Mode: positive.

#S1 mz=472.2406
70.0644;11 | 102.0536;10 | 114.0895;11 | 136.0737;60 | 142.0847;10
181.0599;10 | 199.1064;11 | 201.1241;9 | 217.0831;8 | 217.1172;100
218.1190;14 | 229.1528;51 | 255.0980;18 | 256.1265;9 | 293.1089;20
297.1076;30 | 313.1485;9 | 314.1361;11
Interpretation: C20H34N5O8+; most likely C20H33N5O8 as [M+H]+. No structure assigned. Confidence 0.78. Elutes at 2.3 min.
Possible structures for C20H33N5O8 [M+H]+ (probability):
- CC(=O)NC(C(=O)NC(CC(N)=O)C(=O)N1CCCC1C(=O)NC(C(=O)O)C(C)O)C(C)C (in silico), p=0.17
- not listed, p=0.83
Peaks:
- 70.0644 C4H8N+
- 102.0536 C4H8NO2+
- 114.0895 C6H12NO+
- 136.0737 C8H10NO+
- 142.0847 C7H12NO2+
- 181.0599 C8H9N2O3+
- 199.1064 C9H15N2O3+
- 217.0831 C13H13O3+
- 217.1172 C9H17N2O4+
- 229.1528 C11H21N2O3+
- 255.0980 C16H15O3+
- 256.1265 C11H18N3O4+
- 293.1089 C14H17N2O5+
- 313.1485 C13H21N4O5+
- 314.1361 C18H20NO4+

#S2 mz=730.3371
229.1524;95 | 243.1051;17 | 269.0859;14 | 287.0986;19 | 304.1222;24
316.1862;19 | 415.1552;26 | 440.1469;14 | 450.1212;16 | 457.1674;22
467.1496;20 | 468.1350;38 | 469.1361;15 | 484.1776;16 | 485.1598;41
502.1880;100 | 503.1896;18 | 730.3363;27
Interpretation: Unassigned. Elutes at 2.4 min.

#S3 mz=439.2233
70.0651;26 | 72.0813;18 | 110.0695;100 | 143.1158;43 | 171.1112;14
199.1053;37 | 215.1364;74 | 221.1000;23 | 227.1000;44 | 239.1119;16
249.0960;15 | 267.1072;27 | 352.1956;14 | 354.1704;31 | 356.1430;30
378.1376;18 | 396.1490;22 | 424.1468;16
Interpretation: Fragments with one fitting formula: 72.0813 C4H10N+, 70.0651 C4H8N+. Elutes at 2.3 min.

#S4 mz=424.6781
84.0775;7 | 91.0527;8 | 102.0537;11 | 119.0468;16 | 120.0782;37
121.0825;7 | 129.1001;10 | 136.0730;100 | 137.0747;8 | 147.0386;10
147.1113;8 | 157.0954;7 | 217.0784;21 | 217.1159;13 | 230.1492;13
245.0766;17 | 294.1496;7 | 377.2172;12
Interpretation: Fragments with one fitting formula: 102.0537 C4H8NO2+. Elutes at 2.3 min.

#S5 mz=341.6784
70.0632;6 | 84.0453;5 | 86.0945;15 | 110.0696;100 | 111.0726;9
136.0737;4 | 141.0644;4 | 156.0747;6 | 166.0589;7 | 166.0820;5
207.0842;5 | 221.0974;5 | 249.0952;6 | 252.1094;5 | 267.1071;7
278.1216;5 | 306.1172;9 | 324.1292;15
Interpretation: Fragments with one fitting formula: 86.0945 C5H12N+, 70.0632 C4H8N+. Elutes at 2.4 min.

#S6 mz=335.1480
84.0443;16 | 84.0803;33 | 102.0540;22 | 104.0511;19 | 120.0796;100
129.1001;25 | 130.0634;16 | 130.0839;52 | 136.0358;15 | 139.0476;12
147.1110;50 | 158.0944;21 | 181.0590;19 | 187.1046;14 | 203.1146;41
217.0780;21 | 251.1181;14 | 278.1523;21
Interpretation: Fragments with one fitting formula: 102.0540 C4H8NO2+, 84.0803 C5H10N+, 84.0443 C4H6NO+. Elutes at 2.4 min.

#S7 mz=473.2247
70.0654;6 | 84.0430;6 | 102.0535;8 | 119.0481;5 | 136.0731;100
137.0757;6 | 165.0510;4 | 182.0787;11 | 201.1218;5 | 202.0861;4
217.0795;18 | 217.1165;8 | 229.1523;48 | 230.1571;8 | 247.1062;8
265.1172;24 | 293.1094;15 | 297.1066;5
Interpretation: C20H33N4O9+; most likely C20H32N4O9 as [M+H]+. No structure assigned. Confidence 0.73. Elutes at 2.3 min.
Peaks:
- 70.0654 C4H8N+
- 84.0430 C4H6NO+
- 102.0535 C4H8NO2+
- 119.0481 C8H7O+
- 182.0787 C9H12NO3+
- 201.1218 C9H17N2O3+
- 217.0795 C8H13N2O5+
- 217.1165 C9H17N2O4+
- 229.1523 C11H21N2O3+
- 247.1062 C13H15N2O3+
- 293.1094 C14H17N2O5+

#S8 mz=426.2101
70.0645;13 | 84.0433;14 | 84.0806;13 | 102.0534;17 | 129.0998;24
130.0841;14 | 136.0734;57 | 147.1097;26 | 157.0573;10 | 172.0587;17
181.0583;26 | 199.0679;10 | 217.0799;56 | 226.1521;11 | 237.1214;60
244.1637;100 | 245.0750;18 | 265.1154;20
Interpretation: Fragments with one fitting formula: 102.0534 C4H8NO2+, 84.0806 C5H10N+, 84.0433 C4H6NO+, 70.0645 C4H8N+. Elutes at 2.5 min.

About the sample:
Species: Mus musculus
Instrument: impact
Preparation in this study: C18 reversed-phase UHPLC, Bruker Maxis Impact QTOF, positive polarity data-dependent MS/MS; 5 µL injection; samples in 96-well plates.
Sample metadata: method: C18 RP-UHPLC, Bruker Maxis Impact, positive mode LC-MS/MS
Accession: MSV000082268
